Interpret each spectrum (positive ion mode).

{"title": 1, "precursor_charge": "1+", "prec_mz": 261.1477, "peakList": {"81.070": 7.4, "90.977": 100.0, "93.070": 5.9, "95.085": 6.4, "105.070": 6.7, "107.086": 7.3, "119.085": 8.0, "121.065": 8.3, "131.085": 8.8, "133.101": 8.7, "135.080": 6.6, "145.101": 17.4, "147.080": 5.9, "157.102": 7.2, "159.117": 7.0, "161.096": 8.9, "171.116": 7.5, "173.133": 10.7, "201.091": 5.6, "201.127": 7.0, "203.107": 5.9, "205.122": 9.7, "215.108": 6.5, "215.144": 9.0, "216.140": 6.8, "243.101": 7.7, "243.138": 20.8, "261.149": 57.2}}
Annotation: Low-mass fragments fit 173.133 C13H17+, 171.116 C13H15+, 159.117 C12H15+, 157.102 C12H13+, 145.101 C11H13+, 133.101 C10H13+, 131.085 C10H11+, 121.065 C8H9O+, 119.085 C9H11+, 107.086 C8H11+, 105.070 C8H9+, 95.085 C7H11+, 93.070 C7H9+, 81.070 C6H9+. RT = 7.0 min

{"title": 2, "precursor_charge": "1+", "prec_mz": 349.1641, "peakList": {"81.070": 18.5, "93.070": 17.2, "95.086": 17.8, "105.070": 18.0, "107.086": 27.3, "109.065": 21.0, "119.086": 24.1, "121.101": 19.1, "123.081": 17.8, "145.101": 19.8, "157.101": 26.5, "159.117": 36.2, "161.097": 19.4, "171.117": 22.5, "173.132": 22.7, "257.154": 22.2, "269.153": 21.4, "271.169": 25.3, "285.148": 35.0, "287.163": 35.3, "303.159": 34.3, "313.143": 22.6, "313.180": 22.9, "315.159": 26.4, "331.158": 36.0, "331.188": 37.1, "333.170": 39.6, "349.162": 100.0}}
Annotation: Low-mass fragments fit 173.132 C13H17+, 171.117 C13H15+, 159.117 C12H15+, 157.101 C12H13+, 145.101 C11H13+, 123.081 C8H11O+, 121.101 C9H13+, 119.086 C9H11+, 109.065 C7H9O+, 107.086 C8H11+, 105.070 C8H9+, 95.086 C7H11+, 93.070 C7H9+, 81.070 C6H9+. RT = 7.0 min

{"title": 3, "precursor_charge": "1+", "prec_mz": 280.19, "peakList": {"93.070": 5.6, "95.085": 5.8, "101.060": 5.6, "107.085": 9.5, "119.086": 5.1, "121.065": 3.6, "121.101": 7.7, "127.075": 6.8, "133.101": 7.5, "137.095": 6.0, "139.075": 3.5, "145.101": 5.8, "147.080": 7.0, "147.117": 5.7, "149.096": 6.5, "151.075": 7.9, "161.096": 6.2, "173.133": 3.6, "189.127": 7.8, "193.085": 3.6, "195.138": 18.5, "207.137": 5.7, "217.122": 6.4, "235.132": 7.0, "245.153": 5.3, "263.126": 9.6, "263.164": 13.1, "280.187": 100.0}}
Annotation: Low-mass fragments fit 173.133 C13H17+, 147.117 C11H15+, 145.101 C11H13+, 133.101 C10H13+, 121.101 C9H13+, 119.086 C9H11+, 107.085 C8H11+, 95.085 C7H11+, 93.070 C7H9+. RT = 7.1 min

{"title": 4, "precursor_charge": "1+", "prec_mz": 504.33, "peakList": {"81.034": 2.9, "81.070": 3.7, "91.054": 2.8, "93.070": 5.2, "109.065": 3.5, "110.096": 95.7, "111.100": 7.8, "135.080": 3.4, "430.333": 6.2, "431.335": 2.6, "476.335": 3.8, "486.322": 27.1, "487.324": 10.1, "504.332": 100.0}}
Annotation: Low-mass fragments fit 110.096 C7H12N+, 93.070 C7H9+. RT = 7.1 min

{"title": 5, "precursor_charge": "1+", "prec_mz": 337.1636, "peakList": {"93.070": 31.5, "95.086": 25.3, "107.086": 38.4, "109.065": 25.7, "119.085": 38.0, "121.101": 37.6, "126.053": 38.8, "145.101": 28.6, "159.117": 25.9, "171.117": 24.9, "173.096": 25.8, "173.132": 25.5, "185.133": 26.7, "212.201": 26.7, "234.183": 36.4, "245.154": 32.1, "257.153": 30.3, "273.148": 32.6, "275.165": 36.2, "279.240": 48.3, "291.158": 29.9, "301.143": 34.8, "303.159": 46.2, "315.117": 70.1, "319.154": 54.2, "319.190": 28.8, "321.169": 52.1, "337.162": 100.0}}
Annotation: Low-mass fragments fit 173.132 C13H17+, 171.117 C13H15+, 159.117 C12H15+, 145.101 C11H13+, 121.101 C9H13+, 119.085 C9H11+, 109.065 C7H9O+, 107.086 C8H11+, 95.086 C7H11+, 93.070 C7H9+. RT = 7.1 min

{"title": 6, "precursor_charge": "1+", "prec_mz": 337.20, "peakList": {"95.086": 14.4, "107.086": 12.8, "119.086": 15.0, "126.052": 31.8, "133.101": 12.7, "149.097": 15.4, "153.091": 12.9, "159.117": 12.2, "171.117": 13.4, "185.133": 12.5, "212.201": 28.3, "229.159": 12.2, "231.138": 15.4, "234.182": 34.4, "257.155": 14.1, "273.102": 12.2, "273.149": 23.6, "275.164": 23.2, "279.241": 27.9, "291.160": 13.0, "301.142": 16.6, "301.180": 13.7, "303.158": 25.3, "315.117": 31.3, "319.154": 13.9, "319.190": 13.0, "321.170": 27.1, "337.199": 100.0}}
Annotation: Low-mass fragments fit 171.117 C13H15+, 159.117 C12H15+, 149.097 C10H13O+, 133.101 C10H13+, 119.086 C9H11+, 107.086 C8H11+, 95.086 C7H11+. RT = 7.1 min

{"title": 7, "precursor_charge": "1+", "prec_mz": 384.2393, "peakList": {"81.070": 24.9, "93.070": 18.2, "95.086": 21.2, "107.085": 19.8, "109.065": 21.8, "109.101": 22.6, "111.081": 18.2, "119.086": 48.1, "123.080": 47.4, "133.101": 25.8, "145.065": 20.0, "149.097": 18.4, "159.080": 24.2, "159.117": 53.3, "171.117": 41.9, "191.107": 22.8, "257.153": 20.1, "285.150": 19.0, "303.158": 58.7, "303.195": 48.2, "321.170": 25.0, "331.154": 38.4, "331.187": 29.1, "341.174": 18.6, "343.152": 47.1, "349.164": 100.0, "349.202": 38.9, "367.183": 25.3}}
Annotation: Low-mass fragments fit 171.117 C13H15+, 159.117 C12H15+, 149.097 C10H13O+, 133.101 C10H13+, 123.080 C8H11O+, 119.086 C9H11+, 111.081 C7H11O+, 109.101 C8H13+, 109.065 C7H9O+, 107.085 C8H11+, 95.086 C7H11+, 93.070 C7H9+, 81.070 C6H9+. RT = 7.1 min

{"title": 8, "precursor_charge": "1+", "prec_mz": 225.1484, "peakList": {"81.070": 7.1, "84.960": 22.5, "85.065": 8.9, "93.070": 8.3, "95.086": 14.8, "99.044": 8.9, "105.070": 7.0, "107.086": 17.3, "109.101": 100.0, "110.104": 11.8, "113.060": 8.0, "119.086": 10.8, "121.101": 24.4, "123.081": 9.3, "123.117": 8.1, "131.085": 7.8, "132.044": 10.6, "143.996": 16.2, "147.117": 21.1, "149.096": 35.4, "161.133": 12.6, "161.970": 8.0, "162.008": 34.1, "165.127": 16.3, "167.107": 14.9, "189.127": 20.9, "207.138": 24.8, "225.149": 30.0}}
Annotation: Low-mass fragments fit 161.133 C12H17+, 149.096 C10H13O+, 147.117 C11H15+, 123.117 C9H15+, 123.081 C8H11O+, 121.101 C9H13+, 119.086 C9H11+, 113.060 C6H9O2+, 109.101 C8H13+, 107.086 C8H11+, 105.070 C8H9+, 99.044 C5H7O2+, 95.086 C7H11+, 93.070 C7H9+, 85.065 C5H9O+, 81.070 C6H9+. RT = 7.1 min

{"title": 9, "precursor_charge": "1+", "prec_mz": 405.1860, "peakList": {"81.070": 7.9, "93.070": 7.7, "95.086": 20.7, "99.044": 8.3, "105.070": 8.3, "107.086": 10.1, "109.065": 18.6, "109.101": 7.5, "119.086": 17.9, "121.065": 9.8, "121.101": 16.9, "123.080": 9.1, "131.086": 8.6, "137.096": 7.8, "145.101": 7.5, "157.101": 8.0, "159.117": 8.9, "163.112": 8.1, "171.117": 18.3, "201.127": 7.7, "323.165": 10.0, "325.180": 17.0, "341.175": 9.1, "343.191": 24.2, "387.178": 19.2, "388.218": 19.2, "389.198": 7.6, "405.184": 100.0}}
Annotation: Low-mass fragments fit 171.117 C13H15+, 163.112 C11H15O+, 159.117 C12H15+, 157.101 C12H13+, 145.101 C11H13+, 137.096 C9H13O+, 131.086 C10H11+, 123.080 C8H11O+, 121.101 C9H13+, 121.065 C8H9O+, 119.086 C9H11+, 109.101 C8H13+, 109.065 C7H9O+, 107.086 C8H11+, 105.070 C8H9+, 99.044 C5H7O2+, 95.086 C7H11+, 93.070 C7H9+, 81.070 C6H9+. RT = 7.2 min

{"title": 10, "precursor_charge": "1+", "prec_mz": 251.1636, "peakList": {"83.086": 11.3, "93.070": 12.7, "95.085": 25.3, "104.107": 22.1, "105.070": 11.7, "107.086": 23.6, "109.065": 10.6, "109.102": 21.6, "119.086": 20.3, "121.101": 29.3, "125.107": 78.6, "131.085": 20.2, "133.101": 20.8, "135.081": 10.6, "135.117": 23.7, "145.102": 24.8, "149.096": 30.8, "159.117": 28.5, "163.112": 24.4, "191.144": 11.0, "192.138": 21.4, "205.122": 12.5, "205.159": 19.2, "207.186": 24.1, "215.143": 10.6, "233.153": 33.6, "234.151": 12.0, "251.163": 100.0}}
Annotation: Low-mass fragments fit 163.112 C11H15O+, 159.117 C12H15+, 149.096 C10H13O+, 145.102 C11H13+, 135.117 C10H15+, 135.081 C9H11O+, 133.101 C10H13+, 131.085 C10H11+, 121.101 C9H13+, 119.086 C9H11+, 109.102 C8H13+, 109.065 C7H9O+, 107.086 C8H11+, 105.070 C8H9+, 104.107 C5H14NO+, 95.085 C7H11+, 93.070 C7H9+, 83.086 C6H11+. RT = 7.2 min

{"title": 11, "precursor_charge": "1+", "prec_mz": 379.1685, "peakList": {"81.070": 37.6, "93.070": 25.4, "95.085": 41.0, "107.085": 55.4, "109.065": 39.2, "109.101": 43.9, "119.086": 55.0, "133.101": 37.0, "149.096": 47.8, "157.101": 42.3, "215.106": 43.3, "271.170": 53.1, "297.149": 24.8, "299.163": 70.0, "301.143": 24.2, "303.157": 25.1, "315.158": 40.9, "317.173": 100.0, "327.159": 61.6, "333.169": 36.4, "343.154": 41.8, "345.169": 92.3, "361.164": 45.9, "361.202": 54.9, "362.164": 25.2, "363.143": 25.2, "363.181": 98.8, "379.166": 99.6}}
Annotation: Low-mass fragments fit 157.101 C12H13+, 149.096 C10H13O+, 133.101 C10H13+, 119.086 C9H11+, 109.101 C8H13+, 109.065 C7H9O+, 107.085 C8H11+, 95.085 C7H11+, 93.070 C7H9+, 81.070 C6H9+. RT = 7.2 min

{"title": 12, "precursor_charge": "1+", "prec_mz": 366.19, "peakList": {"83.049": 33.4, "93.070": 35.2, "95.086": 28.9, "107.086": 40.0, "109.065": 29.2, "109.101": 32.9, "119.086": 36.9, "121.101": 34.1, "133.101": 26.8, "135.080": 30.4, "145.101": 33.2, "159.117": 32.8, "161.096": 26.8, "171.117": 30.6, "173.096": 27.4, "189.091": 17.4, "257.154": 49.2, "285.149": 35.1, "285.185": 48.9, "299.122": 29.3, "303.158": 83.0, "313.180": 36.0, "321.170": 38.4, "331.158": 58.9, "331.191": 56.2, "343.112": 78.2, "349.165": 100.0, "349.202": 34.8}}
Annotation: Low-mass fragments fit 171.117 C13H15+, 159.117 C12H15+, 145.101 C11H13+, 135.080 C9H11O+, 133.101 C10H13+, 121.101 C9H13+, 119.086 C9H11+, 109.101 C8H13+, 109.065 C7H9O+, 107.086 C8H11+, 95.086 C7H11+, 93.070 C7H9+, 83.049 C5H7O+. RT = 7.2 min

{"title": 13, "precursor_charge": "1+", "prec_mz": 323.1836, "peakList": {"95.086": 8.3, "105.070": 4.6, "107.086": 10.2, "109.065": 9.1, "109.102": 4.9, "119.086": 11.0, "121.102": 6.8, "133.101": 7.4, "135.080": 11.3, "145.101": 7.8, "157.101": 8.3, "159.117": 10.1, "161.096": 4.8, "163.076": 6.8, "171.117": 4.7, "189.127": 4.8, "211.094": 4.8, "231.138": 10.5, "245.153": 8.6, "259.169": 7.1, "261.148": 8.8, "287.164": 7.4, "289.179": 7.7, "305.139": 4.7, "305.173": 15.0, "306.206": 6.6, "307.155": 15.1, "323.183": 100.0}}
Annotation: Low-mass fragments fit 171.117 C13H15+, 159.117 C12H15+, 157.101 C12H13+, 145.101 C11H13+, 133.101 C10H13+, 121.102 C9H13+, 119.086 C9H11+, 109.102 C8H13+, 109.065 C7H9O+, 107.086 C8H11+, 105.070 C8H9+, 95.086 C7H11+. RT = 7.2 min

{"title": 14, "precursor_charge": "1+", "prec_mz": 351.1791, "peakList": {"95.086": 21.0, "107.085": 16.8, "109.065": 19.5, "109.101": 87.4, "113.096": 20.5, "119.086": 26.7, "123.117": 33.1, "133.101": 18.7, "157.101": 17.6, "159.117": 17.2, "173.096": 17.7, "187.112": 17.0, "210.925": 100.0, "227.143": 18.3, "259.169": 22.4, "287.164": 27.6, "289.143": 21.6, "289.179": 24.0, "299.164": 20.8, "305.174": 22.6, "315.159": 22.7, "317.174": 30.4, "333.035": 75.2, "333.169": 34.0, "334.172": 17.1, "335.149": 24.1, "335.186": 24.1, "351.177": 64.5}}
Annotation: Low-mass fragments fit 159.117 C12H15+, 157.101 C12H13+, 133.101 C10H13+, 123.117 C9H15+, 119.086 C9H11+, 109.101 C8H13+, 109.065 C7H9O+, 107.085 C8H11+, 95.086 C7H11+. RT = 7.2 min

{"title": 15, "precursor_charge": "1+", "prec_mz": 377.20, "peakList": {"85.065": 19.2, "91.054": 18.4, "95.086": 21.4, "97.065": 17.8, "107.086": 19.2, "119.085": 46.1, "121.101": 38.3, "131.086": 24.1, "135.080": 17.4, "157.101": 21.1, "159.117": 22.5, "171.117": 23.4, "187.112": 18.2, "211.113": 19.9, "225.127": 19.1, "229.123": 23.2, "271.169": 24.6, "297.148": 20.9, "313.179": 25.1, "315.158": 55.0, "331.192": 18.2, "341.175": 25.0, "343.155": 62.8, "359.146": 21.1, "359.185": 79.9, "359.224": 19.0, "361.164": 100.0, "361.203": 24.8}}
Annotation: Low-mass fragments fit 171.117 C13H15+, 159.117 C12H15+, 157.101 C12H13+, 131.086 C10H11+, 121.101 C9H13+, 119.085 C9H11+, 107.086 C8H11+, 95.086 C7H11+, 91.054 C7H7+, 85.065 C5H9O+. RT = 7.2 min

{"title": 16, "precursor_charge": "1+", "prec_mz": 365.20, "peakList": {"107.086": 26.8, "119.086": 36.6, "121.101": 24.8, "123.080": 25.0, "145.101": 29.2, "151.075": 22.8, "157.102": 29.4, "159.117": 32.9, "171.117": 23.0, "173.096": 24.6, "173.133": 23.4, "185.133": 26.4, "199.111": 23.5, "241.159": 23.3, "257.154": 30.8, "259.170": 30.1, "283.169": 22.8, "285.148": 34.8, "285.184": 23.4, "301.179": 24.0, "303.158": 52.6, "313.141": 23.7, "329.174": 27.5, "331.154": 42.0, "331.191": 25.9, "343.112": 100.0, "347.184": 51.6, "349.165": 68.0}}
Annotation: Probably not a sample metabolite as such: calcium adduct ion, CaC16H36NO3Cl+. (p = 0.51). RT = 7.2 min

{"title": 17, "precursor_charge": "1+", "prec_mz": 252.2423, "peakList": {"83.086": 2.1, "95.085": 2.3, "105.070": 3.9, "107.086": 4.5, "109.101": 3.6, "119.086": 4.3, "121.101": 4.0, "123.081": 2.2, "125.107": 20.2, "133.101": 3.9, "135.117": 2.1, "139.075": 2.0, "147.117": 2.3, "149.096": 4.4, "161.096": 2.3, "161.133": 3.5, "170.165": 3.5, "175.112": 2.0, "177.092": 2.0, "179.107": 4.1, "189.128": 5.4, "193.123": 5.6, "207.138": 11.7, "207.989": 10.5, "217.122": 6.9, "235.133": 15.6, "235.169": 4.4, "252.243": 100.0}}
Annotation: Low-mass fragments fit 170.165 C9H20N3+, 135.117 C10H15+, 125.107 C7H13N2+, 121.101 C9H13+, 109.101 C8H13+, 107.086 C8H11+, 95.085 C7H11+, 83.086 C6H11+. RT = 7.2 min

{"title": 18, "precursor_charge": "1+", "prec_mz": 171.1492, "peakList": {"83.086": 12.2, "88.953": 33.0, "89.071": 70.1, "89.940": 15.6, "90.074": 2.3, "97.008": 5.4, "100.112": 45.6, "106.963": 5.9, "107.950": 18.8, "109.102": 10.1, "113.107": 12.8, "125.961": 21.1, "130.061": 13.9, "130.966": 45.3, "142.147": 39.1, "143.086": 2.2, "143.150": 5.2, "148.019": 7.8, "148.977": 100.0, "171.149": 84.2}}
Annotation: Low-mass fragments fit 113.107 C6H13N2+, 109.102 C8H13+, 100.112 C6H14N+, 89.071 C3H9N2O+, 83.086 C6H11+. RT = 7.3 min

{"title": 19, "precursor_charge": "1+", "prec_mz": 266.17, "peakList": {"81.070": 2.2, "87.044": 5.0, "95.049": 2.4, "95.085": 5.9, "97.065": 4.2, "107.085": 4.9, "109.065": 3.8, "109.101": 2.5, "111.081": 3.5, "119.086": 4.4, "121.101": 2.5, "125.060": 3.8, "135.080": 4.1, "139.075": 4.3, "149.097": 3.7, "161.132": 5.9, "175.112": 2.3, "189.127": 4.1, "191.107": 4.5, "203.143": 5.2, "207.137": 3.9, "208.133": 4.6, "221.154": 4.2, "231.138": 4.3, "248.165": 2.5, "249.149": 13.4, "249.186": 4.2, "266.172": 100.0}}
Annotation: Low-mass fragments fit 161.132 C12H17+, 121.101 C9H13+, 119.086 C9H11+, 109.101 C8H13+, 107.085 C8H11+, 95.085 C7H11+, 87.044 C4H7O2+, 81.070 C6H9+. RT = 7.3 min

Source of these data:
Source given for the study: environmental samples
Mass spectrometer: Q Exactive
Preparation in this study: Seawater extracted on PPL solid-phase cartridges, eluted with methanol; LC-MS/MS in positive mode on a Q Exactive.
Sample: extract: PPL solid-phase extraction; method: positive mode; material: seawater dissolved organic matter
Title: Marine DOM Hawaii K-Bay Survey
MassIVE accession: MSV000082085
